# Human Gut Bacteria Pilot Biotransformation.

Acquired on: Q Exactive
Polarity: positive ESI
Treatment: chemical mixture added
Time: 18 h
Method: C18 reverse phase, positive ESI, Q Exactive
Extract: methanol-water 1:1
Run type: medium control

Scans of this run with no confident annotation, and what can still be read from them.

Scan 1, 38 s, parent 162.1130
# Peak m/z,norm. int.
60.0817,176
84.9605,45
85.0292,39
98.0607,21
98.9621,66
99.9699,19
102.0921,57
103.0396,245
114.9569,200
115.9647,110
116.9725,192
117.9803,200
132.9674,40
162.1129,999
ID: The ion is C7H16NO3+.

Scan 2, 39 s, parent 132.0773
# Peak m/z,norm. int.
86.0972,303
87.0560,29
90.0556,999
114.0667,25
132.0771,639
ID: [M+H]+ of C4H9N3O2, probably Creatine, CN(CC(=O)O)C(=N)N.
Chance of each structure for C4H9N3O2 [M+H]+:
- Creatine, CN(CC(=O)O)C(=N)N: 0.89
- none of these: 0.11
Fragment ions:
- m/z 90.0556 C3H8NO2+ loss of CH2N2
- m/z 132.0771 C4H10N3O2+ precursor

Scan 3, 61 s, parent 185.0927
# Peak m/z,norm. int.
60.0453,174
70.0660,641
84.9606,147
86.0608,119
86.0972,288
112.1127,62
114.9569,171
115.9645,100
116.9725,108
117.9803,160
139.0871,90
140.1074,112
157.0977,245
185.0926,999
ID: [M+H]+ of C8H12N2O3; a weak lead is O=C1NC(CO)C(=O)N2CCCC12 or something close to it.
Chance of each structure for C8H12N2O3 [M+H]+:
- O=C1NC(CO)C(=O)N2CCCC12: 0.51
- S,R,R-cyclo(Ala, OHPro), CC1N=C(O)C2CC(O)CN2C1=O: 0.05
- none of these: 0.44
Fragment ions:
- m/z 60.0453 C2H6NO+
- m/z 70.0660 C4H8N+
- m/z 86.0608 C4H8NO+ loss of C4H5NO2
- m/z 86.0972 C5H12N+ loss of C3HNO3
- m/z 139.0871 C7H11N2O+ loss of CH2O2
- m/z 157.0977 C7H13N2O2+ loss of CO
- m/z 185.0926 C8H13N2O3+ precursor

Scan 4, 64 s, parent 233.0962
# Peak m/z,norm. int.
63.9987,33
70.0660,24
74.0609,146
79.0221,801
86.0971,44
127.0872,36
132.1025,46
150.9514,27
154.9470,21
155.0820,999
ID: Ion C9H17N2O3S+, likely [M+H]+ of C9H16N2O3S; structure open.
Fragment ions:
- m/z 74.0609 C3H8NO+
- m/z 79.0221 C2H7OS+
- m/z 86.0971 C5H12N+
- m/z 132.1025 C6H14NO2+
- m/z 155.0820 C7H11N2O2+ loss of C2H6OS

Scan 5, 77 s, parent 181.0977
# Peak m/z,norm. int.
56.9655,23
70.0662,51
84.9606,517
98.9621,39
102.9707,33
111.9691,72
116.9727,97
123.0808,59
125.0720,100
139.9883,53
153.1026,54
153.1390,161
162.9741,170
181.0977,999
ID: Ion formula probably C9H13N2O2+. This spectrum alone may not be enough to confirm it.

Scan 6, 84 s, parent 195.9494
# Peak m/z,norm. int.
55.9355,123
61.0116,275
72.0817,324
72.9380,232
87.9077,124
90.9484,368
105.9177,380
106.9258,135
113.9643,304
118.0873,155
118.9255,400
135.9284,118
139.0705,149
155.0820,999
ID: Reads as inorganic or metal-containing ion.
